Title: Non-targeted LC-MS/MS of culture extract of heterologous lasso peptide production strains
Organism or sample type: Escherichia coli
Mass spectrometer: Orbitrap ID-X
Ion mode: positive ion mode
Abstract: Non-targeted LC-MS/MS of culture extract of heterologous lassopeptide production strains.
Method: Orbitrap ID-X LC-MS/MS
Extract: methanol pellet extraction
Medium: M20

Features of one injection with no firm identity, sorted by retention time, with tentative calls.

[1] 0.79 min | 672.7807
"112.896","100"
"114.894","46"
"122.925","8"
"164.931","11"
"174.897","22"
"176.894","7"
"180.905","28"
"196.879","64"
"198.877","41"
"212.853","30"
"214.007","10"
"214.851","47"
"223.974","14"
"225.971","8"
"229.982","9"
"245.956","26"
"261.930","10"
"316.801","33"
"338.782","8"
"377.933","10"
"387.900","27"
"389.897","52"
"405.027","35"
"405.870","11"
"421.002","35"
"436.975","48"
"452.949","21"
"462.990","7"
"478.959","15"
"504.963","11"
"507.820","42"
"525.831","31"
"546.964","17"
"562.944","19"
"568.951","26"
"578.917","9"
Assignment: Likely inorganic or metal-containing ion. Estimated probability 0.65.

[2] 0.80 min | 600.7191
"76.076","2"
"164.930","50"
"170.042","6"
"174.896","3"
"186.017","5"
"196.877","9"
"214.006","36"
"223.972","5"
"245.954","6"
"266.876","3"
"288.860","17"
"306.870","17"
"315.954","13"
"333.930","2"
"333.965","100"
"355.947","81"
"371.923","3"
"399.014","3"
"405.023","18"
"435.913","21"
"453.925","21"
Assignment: Likely inorganic or metal-containing ion. Estimated probability 0.65.

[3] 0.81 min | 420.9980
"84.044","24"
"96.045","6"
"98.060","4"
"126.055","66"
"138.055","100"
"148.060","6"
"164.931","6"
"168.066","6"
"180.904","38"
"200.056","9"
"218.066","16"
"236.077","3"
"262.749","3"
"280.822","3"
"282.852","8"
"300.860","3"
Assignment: Small ions: 168.066 C8H10NO3+, 138.055 C7H8NO2+, 126.055 C6H8NO2+, 96.045 C5H6NO+, 84.044 C4H6NO+. Often a marker: 84.044 (glutamate or glutamine fragment); isomers are possible.
